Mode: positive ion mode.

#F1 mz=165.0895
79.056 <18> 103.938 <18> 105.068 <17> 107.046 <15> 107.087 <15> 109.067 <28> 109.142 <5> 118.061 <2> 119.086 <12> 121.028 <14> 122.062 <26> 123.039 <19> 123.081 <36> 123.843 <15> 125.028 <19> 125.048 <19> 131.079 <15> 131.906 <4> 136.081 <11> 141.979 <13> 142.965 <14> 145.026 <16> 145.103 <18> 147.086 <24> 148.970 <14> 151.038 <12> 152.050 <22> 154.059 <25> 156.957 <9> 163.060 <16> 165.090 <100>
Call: Best ion formula, uncertain: C8H14NaO2+. This scan alone may not settle the call. Some main peaks are unassigned, so the spectrum may be mixed. Eluted at 152 s.

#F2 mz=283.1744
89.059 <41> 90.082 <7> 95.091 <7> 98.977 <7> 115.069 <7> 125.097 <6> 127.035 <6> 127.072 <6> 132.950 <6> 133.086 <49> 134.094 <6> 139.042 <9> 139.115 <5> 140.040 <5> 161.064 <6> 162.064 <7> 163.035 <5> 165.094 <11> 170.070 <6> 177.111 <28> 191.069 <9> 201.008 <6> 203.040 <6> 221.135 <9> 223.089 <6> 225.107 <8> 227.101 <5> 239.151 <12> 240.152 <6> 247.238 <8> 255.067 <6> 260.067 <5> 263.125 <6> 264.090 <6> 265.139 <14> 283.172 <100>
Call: By mass alone: 125.097 C8H13O+, 89.059 C4H9O2+. Formula candidates: C12H27O7+ 0.10. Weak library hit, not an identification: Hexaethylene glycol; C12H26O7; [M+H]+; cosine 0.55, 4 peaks. Eluted at 155 s.

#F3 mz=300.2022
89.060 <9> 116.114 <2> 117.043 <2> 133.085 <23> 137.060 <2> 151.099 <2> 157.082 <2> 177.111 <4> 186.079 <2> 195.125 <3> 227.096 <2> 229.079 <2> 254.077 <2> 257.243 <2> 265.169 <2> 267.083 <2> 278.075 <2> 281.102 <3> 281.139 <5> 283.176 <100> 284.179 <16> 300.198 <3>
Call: Best ion formula, uncertain: C12H30NO7+. Another ion of the same compound would help confirm this. Confidence 0.84. Eluted at 157 s.
Annotated peaks: 89.060 C4H9O2+; 283.176 C12H27O7+ loss of NH3; 300.198 C12H30NO7+ precursor

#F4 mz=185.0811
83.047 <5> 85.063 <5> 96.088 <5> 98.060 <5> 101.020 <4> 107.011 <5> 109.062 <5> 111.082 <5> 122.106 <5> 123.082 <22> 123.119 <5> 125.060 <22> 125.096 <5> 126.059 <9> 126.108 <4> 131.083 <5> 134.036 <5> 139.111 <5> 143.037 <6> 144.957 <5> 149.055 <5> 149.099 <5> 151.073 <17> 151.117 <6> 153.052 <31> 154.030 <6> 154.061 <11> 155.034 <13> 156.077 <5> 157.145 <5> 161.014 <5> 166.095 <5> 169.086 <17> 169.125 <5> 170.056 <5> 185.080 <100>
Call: C9H13O4+; most likely C9H12O4 as [M+H]+. No structure assigned. Eluted at 157 s.

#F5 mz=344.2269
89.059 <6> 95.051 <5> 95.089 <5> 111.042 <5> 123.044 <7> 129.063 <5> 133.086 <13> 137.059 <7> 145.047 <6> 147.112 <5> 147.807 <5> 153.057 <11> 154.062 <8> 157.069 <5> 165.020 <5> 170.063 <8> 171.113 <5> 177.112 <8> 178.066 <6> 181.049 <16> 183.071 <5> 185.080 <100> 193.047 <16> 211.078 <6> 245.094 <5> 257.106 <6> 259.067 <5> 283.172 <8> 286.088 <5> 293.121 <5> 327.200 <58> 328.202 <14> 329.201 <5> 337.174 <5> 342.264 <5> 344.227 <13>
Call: [M+NH4]+ of C14H30O8, probably heptaethylene glycol, OCCOCCOCCOCCOCCOCCOCCO. This scan alone may not settle the call. Confidence 0.78. Eluted at 157 s.
Ranked candidates for C14H30O8 [M+NH4]+: heptaethylene glycol, OCCOCCOCCOCCOCCOCCOCCO: 0.78; not listed: 0.22
Annotated peaks: 89.059 C4H9O2+ from *CCOCCO; 123.044 C7H7O2+; 133.086 C6H13O3+ from *CCOCCOCCO; 137.059 C8H9O2+; 177.112 C8H17O4+ from *CCOCCOCCOCCO; 185.080 C9H13O4+; 327.200 C14H31O8+ loss of NH3; 344.227 C14H34NO8+ precursor

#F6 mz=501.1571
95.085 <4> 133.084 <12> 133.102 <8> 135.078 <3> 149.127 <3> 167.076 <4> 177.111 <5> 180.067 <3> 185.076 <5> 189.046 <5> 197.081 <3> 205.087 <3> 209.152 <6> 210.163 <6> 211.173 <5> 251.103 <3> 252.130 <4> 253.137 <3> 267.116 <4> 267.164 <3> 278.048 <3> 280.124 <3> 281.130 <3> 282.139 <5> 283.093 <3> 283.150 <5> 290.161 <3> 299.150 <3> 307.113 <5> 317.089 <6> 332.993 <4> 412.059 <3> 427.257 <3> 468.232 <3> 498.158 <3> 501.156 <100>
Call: Best ion formula, uncertain: C20H30NaO13+. Another ion of the same compound would help confirm this. Eluted at 161 s.

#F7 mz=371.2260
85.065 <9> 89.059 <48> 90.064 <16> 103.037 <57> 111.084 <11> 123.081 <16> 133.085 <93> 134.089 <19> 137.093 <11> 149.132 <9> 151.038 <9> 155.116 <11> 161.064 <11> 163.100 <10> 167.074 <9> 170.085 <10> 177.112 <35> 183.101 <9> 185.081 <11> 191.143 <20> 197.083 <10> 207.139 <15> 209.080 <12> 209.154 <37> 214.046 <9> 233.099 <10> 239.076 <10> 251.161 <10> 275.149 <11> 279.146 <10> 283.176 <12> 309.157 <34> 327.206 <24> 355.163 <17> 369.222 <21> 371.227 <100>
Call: Best ion formula, uncertain: C16H35O9+. This scan alone may not settle the call. Eluted at 162 s.

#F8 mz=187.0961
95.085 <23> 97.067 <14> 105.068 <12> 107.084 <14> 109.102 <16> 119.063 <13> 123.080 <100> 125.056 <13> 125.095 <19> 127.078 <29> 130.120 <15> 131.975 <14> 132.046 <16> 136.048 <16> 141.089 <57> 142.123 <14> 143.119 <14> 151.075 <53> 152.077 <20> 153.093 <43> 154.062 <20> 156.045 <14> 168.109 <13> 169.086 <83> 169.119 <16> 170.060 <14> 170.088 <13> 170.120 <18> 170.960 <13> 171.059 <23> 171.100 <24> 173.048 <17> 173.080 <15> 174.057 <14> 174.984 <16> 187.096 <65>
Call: Ion formula C9H15O4+; adduct and structure open. Eluted at 168 s.

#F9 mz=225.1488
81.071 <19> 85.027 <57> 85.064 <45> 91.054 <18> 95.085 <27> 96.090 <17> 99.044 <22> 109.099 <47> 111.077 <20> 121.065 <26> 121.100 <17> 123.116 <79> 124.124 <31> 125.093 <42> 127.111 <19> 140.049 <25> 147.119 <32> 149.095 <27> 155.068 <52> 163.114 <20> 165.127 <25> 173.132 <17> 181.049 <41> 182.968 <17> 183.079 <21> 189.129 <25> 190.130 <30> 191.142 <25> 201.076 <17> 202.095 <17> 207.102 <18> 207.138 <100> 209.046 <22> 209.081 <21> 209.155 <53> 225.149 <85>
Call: Ion formula C13H21O3+; adduct and structure open. This scan alone may not settle the call. Eluted at 169 s.

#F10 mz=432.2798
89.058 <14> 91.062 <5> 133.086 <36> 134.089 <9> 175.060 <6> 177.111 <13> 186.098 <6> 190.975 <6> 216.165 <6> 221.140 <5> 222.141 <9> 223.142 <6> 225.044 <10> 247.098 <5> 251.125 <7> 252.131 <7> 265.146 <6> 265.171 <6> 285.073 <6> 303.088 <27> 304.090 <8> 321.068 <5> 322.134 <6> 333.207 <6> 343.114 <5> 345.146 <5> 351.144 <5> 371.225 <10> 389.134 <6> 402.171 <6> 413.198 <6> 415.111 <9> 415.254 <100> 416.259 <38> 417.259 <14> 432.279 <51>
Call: Best ion formula, uncertain: C18H42NO10+. This spectrum alone may not be enough to confirm it. Confidence 0.69. Eluted at 172 s.
Ranked candidates for C18H38O10 [M+NH4]+: Nonaethylene glycol, OCCOCCOCCOCCOCCOCCOCCOCCOCCO: 0.48; not listed: 0.52
Annotated peaks: 133.086 C6H13O3+; 175.060 C7H11O5+; 415.254 C18H39O10+ loss of NH3; 432.279 C18H42NO10+ precursor

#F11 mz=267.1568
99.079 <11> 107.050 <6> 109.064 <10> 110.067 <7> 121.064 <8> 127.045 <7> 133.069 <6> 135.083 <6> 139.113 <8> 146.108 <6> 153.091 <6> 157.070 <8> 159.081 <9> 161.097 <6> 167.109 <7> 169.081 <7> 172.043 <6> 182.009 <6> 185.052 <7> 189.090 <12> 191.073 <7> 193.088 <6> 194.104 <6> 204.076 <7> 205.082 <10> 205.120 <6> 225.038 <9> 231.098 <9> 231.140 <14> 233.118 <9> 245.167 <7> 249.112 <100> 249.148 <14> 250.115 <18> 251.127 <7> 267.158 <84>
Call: Unknown. Eluted at 173 s.

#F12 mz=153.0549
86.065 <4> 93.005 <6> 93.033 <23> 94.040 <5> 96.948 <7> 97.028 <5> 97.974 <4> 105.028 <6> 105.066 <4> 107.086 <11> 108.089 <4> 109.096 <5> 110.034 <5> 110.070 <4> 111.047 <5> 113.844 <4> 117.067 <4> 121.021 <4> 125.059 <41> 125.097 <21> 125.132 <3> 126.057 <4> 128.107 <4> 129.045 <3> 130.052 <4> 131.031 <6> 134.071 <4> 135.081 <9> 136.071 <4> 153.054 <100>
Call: C8H9O3+; most likely C8H8O3 as [M+H]+. No structure assigned. Eluted at 175 s.

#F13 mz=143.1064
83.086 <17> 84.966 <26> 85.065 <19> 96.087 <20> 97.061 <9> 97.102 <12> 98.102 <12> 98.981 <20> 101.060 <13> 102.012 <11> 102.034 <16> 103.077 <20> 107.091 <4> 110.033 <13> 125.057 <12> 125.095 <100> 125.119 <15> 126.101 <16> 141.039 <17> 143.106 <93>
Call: Ion formula C8H15O2+; adduct and structure open. Eluted at 175 s.

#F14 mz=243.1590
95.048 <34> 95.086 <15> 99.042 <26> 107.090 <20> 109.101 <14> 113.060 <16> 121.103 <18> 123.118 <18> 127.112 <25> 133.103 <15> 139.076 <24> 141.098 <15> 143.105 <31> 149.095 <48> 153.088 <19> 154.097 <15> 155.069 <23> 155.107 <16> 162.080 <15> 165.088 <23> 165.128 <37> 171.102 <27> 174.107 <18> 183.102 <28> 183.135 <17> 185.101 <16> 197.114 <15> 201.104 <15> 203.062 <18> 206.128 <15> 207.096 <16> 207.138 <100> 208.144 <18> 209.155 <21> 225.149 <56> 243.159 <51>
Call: C13H23O4+; most likely C13H22O4 as [M+H]+. No structure assigned. Eluted at 176 s.

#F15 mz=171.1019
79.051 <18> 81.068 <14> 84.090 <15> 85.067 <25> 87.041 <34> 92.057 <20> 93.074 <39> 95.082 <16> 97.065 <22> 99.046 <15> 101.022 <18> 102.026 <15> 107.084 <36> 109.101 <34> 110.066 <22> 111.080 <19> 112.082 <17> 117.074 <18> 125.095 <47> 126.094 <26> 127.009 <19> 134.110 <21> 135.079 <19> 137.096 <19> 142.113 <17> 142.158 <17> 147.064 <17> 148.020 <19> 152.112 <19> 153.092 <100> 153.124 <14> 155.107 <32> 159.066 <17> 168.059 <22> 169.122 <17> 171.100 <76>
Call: Ion formula C9H15O3+; adduct and structure open. Some main peaks are unassigned, so the spectrum may be mixed. Eluted at 176 s.

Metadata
Sample origin: Homo sapiens
Instrument: maXis
Material: house floor surface swab
Study: Amazon urbanization skin and environmental samples
